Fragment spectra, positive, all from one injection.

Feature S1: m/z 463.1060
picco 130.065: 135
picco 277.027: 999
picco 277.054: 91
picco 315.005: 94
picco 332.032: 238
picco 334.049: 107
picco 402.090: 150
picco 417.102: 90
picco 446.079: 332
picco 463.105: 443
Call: Precursor loses NH3 to 446.079. Fragments with one fitting formula: 130.065 C9H8N+. Formula: undetermined. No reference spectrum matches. Elutes at 3.4 min.

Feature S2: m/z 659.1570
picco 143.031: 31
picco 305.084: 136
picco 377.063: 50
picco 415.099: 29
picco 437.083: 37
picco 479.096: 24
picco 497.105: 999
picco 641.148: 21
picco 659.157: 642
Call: Likely formula C29H32O16 ([M+Na]+, ion C29H32NaO16+). Elutes at 4.4 min.
Fragment ions: 659.157 precursor; 497.105 C23H22NaO11+; 377.063 C19H14NaO7+; 305.084 C10H18NaO9+

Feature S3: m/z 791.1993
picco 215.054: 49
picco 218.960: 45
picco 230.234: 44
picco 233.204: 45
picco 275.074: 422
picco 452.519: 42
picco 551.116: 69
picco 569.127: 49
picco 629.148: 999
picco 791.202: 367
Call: Likely formula C34H40O20 ([M+Na]+, ion C34H40NaO20+). Elutes at 4.3 min.
Fragment ions: 791.202 precursor; 629.148 C28H30NaO15+; 551.116 C26H24NaO12+; 275.074 C9H16NaO8+

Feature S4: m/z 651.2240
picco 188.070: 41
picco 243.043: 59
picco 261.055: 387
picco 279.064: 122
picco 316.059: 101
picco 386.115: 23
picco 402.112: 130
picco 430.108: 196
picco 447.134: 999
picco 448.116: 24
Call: Ranked ion formulas (unconfirmed): C26H39N2O17+ (score 0.20, explains 95%). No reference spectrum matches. Elutes at 3.4 min.

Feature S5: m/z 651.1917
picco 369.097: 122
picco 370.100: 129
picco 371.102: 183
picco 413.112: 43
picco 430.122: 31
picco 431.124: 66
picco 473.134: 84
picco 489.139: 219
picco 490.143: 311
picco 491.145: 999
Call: Ion formula C30H35O16+; adduct and structure open. This scan alone may not settle the call. Much of the strong signal is not assigned to this ion. Elutes at 5.0 min.

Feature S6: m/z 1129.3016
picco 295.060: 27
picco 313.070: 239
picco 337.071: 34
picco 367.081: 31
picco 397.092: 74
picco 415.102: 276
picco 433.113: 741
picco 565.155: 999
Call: Ion formula C52H57O28+; adduct and structure open. Elutes at 4.1 min.
Fragment ions: 433.113 C21H21O10+; 415.102 C21H19O9+; 397.092 C21H17O8+; 313.070 C17H13O6+

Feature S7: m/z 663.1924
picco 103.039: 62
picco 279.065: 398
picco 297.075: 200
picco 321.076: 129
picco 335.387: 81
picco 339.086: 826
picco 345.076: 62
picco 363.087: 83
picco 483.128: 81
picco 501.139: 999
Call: Likely formula C31H34O16 ([M+H]+, ion C31H35O16+). Elutes at 5.2 min.
Fragment ions: 501.139 C25H25O11+; 483.128 C25H23O10+; 363.087 C21H15O6+; 345.076 C21H13O5+; 339.086 C19H15O6+; 321.076 C19H13O5+; 297.075 C17H13O5+; 279.065 C17H11O4+; 103.039 C4H7O3+

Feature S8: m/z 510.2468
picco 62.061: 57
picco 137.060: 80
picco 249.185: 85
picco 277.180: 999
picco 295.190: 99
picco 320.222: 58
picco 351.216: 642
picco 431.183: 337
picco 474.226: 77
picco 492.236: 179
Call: Precursor loses H2O to 492.236. Ranked ion formulas (unconfirmed): C27H37NNaO7+ (score 0.79, explains 91%). If right, neutral C27H37NO7, [M+Na]+. Under C27H37NNaO7+: main product ions: 492.236 C27H35NNaO6+, 320.222 C19H30NO3+, 295.190 C17H27O4+, 277.180 C17H25O3+, 249.185 C16H25O2+, 137.060 C8H9O2+, 62.061 C2H8NO+. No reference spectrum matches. Elutes at 5.6 min.

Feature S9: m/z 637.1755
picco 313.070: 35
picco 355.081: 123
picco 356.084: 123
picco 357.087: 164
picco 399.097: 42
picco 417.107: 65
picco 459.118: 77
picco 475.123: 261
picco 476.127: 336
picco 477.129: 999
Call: Likely formula C29H32O16 ([M+H]+, ion C29H33O16+). Much of the strong signal is not assigned to this ion. Elutes at 4.5 min.

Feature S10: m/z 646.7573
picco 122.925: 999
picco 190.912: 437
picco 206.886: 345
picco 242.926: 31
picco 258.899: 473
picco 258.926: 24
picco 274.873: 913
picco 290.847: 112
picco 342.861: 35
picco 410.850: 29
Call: Reads as inorganic or metal-containing ion. Elutes at 1.8 min.

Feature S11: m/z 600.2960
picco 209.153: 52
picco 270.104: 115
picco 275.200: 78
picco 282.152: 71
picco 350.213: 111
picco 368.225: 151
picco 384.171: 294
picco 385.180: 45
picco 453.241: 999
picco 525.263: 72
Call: Ion formula probably C27H47NNaO12+. Another ion of the same compound would help confirm this. Much of the strong signal is not assigned to this ion. Elutes at 6.1 min.

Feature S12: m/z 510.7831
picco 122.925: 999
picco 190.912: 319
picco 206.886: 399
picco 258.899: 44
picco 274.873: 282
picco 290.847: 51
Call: Reads as inorganic or metal-containing ion. Elutes at 1.8 min.

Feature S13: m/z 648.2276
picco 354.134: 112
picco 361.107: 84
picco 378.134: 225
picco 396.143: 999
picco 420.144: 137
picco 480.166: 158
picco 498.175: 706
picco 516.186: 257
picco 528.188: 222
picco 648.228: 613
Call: Precursor loses C5H8O4 to 516.186. Ranked ion formulas (unconfirmed): C31H38NO14+ (score 0.82, explains 92%). Under C31H38NO14+: fragment formulas: 528.188 C27H30NO10+, 516.186 C26H30NO10+, 498.175 C26H28NO9+, 480.166 C26H26NO8+, 420.144 C24H22NO6+, 396.143 C22H22NO6+, 378.134 C22H20NO5+, 361.107 C22H17O5+, 354.134 C20H20NO5+. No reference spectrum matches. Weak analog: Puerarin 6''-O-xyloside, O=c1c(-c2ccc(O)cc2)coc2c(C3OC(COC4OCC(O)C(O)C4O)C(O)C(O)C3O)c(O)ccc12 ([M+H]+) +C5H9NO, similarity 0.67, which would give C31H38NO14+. Elutes at 4.3 min.

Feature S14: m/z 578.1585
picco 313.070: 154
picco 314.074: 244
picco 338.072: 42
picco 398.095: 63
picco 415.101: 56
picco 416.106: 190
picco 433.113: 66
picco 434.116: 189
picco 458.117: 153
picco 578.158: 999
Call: Ion formula C27H29O14+; adduct and structure open. What was isolated is the M+1 isotope of that ion. Elutes at 4.7 min.

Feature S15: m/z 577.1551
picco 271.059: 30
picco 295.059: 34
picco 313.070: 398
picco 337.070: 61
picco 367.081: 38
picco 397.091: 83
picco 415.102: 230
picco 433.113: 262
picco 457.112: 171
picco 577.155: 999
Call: Likely formula C27H28O14 ([M+H]+, ion C27H29O14+). Class: Flavonoids. Elutes at 4.7 min.
Fragment ions: 577.155 precursor; 457.112 C23H21O10+; 433.113 C21H21O10+; 415.102 C21H19O9+; 397.091 C21H17O8+; 367.081 C20H15O7+; 337.070 C19H13O6+; 313.070 C17H13O6+; 295.059 C17H11O5+

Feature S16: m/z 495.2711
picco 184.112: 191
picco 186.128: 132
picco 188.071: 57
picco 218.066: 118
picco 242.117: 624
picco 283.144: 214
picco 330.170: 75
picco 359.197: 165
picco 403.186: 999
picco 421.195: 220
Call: Ion formula probably C28H40NaO6+. Another ion of the same compound would help confirm this. Much of the strong signal is not assigned to this ion. Elutes at 5.9 min.

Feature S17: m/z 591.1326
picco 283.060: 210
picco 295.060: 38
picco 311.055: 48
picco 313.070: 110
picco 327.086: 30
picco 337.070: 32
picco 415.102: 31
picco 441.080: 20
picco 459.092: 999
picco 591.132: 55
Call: Ion formula probably C27H27O15+. This scan alone may not settle the call. Elutes at 5.1 min.
Fragment ions: 591.132 precursor; 459.092 C22H19O11+; 313.070 C17H13O6+; 311.055 C17H11O6+; 283.060 C16H11O5+

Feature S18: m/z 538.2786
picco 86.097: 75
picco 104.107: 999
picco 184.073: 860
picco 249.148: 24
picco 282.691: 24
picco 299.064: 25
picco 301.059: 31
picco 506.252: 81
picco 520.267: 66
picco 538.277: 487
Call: Fragments with one fitting formula: 104.107 C5H14NO+, 86.097 C5H12N+. Ranked ion formulas (unconfirmed): C29H41NNaO7+ (score 0.46, explains 79%). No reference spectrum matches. Elutes at 5.7 min.

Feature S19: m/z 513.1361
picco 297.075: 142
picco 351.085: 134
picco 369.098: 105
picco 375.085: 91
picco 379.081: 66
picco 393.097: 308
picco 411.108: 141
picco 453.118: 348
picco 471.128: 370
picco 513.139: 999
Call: Likely formula C26H24O11 ([M+H]+, ion C26H25O11+). Elutes at 5.3 min.
Fragment ions: 513.139 precursor; 471.128 C24H23O10+ (loss of C2H2O); 453.118 C24H21O9+ (loss of C2H4O2); 411.108 C22H19O8+; 393.097 C22H17O7+; 379.081 C21H15O7+; 375.085 C22H15O6+; 369.098 C20H17O7+; 351.085 C20H15O6+; 297.075 C17H13O5+

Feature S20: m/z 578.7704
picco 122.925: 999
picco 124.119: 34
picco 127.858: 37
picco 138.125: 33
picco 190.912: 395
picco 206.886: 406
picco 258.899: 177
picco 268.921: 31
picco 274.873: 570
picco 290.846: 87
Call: Reads as inorganic or metal-containing ion. Elutes at 1.8 min.

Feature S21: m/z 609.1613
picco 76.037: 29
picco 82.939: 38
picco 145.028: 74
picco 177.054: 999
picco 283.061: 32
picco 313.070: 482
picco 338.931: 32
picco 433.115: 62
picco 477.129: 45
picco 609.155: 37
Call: [M+H]+ of C31H28O13; a weak lead is Vitexin 2''-O-(E)-ferulate, COc1cc(C=CC(=O)OC2C(c3c(O)cc4oc(-c5ccc(O)cc5)cc(=O)c4c3O)OC(CO)C(O)C2O)ccc1O or something close to it. Elutes at 5.6 min.
Fragment ions: 609.155 precursor; 433.115 C21H21O10+; 313.070 C17H13O6+; 177.054 C10H9O3+; 145.028 C9H5O2+
Candidates for C31H28O13 [M+H]+, with the chance of each: COc1cc(C=CC(=O)OC2C(c3c(O)cc(O)c4c(=O)cc(-c5ccc(O)cc5)oc34)OC(CO)C(O)C2O)ccc1O: 0.26; Vitexin 2''-O-(E)-ferulate, COc1cc(C=CC(=O)OC2C(c3c(O)cc4oc(-c5ccc(O)cc5)cc(=O)c4c3O)OC(CO)C(O)C2O)ccc1O: 0.07; none of these: 0.67

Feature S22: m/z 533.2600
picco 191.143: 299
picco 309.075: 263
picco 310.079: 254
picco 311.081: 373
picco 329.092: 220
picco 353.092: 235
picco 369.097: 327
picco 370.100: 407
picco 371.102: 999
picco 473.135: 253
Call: Ion formula C25H41O12+; adduct and structure open. This scan alone may not settle the call. Elutes at 5.4 min.

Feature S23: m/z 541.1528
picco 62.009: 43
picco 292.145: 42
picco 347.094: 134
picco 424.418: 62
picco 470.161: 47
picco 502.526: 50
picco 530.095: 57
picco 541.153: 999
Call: Ion formula probably C22H30NaO14+. Elutes at 3.5 min.

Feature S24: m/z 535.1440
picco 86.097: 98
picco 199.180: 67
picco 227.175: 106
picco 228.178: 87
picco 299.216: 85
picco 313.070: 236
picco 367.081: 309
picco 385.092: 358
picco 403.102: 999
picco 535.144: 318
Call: Likely formula C25H26O13 ([M+H]+, ion C25H27O13+). This scan alone may not settle the call. Elutes at 4.7 min.
Fragment ions: 535.144 precursor; 403.102 C20H19O9+; 385.092 C20H17O8+; 367.081 C20H15O7+; 313.070 C17H13O6+

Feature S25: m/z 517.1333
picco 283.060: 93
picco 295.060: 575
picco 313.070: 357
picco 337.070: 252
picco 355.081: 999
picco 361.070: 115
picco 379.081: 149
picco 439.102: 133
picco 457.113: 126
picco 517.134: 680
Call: [M+H]+ of C25H24O12; a weak lead is CC(=O)OCC1OC(c2c(O)cc3oc(-c4ccc(O)cc4)cc(=O)c3c2O)C(OC(C)=O)C(O)C1O or something close to it. Elutes at 4.7 min.
Fragment ions: 517.134 precursor; 457.113 C23H21O10+ (loss of C2H4O2); 439.102 C23H19O9+ (loss of C2H6O3); 379.081 C21H15O7+; 355.081 C19H15O7+; 337.070 C19H13O6+; 313.070 C17H13O6+; 295.060 C17H11O5+; 283.060 C16H11O5+

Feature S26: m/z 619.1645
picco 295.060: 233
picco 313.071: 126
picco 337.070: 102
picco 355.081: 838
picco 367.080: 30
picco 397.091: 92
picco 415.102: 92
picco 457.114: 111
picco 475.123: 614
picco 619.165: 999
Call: Likely formula C29H30O15 ([M+H]+, ion C29H31O15+). Elutes at 5.1 min.
Fragment ions: 619.165 precursor; 475.123 C23H23O11+; 457.114 C23H21O10+; 415.102 C21H19O9+; 397.091 C21H17O8+; 355.081 C19H15O7+; 337.070 C19H13O6+; 313.071 C17H13O6+; 295.060 C17H11O5+

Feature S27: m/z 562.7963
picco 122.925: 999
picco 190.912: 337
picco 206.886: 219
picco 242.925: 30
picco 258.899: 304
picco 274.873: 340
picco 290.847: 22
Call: Reads as inorganic or metal-containing ion. Elutes at 1.8 min.

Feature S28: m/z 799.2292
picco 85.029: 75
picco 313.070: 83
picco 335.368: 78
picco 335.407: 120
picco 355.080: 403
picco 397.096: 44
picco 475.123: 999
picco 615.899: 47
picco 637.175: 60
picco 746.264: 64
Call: Precursor loses C12H20O10 to 475.123. Fragments with one fitting formula: 85.029 C4H5O2+. Formula: undetermined. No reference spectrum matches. Elutes at 3.8 min.

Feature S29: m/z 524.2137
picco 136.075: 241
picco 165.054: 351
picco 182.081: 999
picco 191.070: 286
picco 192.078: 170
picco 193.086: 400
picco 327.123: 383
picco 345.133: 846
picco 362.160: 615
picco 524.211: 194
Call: Likely formula C25H33NO11 ([M+H]+, ion C25H34NO11+). Elutes at 1.9 min.
Fragment ions: 524.211 precursor; 362.160 C19H24NO6+; 345.133 C19H21O6+; 327.123 C19H19O5+; 193.086 C11H13O3+; 192.078 C11H12O3+•; 191.070 C11H11O3+; 182.081 C9H12NO3+; 165.054 C9H9O3+; 136.075 C8H10NO+

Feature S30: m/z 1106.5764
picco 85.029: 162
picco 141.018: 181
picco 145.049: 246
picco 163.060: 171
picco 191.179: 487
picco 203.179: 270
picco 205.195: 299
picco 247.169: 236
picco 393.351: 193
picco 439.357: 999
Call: Likely formula C53H84O23 ([M+NH4]+, ion C53H88NO23+). Elutes at 5.9 min.
Fragment ions: 439.357 C30H47O2+; 393.351 C29H45+; 247.169 C16H23O2+; 205.195 C15H25+; 203.179 C15H23+; 191.179 C14H23+; 163.060 C6H11O5+; 145.049 C6H9O4+; 141.018 C6H5O4+; 85.029 C4H5O2+
Candidates for C53H84O23 [M+NH4]+, with the chance of each: CC1(C)CCC2(C(=O)OC3OC(CO)C(O)C(O)C3O)CCC3(C)C(=CCC4C5(C)CCC(OC6OC(C(=O)O)C(O)C(OC7OC(CO)C(O)C(O)C7O)C6OC6OC(CO)C(O)C6O)C(C)(C)C5CCC43C)C2C1: 0.07; Kalopanax-Saponin F, CC1(C)CCC2(C(=O)OC3OC(CO)C(O)C(O)C3O)CCC3(C)C(=CCC4C5(C)CCC(OC6OC(C(=O)O)C(O)C(OC7OC(CO)C(O)C(O)C7O)C6OC6OCC(O)C(O)C6O)C(C)(C)C5CCC43C)C2C1: 0.05; Tarasaponin IV, CC1(C)CCC2(C(=O)OC3OC(CO)C(O)C(O)C3O)CCC3(C)C(=CCC4C5(C)CCC(OC6OC(C(=O)O)C(OC7OC(CO)C(O)C7O)C(O)C6OC6OC(CO)C(O)C(O)C6O)C(C)(C)C5CCC43C)C2C1: 0.04; none of these: 0.84

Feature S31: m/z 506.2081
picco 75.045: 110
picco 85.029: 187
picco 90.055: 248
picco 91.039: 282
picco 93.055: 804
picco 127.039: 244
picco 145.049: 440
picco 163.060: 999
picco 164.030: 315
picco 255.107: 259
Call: Ion formula probably C18H36NO15+. Elutes at 1.8 min.
Fragment ions: 255.107 C9H19O8+; 163.060 C6H11O5+; 145.049 C6H9O4+; 127.039 C6H7O3+; 93.055 C3H9O3+; 91.039 C3H7O3+; 85.029 C4H5O2+; 75.045 C3H7O2+

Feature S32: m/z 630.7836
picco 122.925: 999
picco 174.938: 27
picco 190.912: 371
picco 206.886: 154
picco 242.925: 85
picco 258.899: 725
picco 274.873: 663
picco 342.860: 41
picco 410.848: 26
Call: Reads as inorganic or metal-containing ion. Elutes at 1.8 min.

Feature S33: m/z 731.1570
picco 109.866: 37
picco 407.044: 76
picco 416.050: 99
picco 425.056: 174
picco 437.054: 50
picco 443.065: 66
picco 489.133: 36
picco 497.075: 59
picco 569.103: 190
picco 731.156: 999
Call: Likely formula C32H36O17 ([M+K]+, ion C32H36KO17+). Another ion of the same compound would help confirm this. Elutes at 5.3 min.
Fragment ions: 731.156 precursor; 497.075 C17H21O17+; 489.133 C26H26KO7+; 443.065 C14H19O16+; 437.054 C10H22KO16+; 425.056 C14H17O15+; 416.050 C18H17KO9+•; 407.044 C9H20KO15+

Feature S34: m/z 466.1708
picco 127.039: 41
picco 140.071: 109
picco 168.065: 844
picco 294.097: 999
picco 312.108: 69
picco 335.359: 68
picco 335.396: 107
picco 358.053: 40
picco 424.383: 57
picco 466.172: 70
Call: Ion formula probably C22H28NO10+. This scan alone may not settle the call. Elutes at 3.8 min.
Fragment ions: 466.172 precursor; 312.108 C14H18NO7+; 294.097 C14H16NO6+; 168.065 C8H10NO3+; 140.071 C7H10NO2+; 127.039 C6H7O3+

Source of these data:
Source: Beta vulgaris
Mass spectrometer: Orbitrap Fusion
Run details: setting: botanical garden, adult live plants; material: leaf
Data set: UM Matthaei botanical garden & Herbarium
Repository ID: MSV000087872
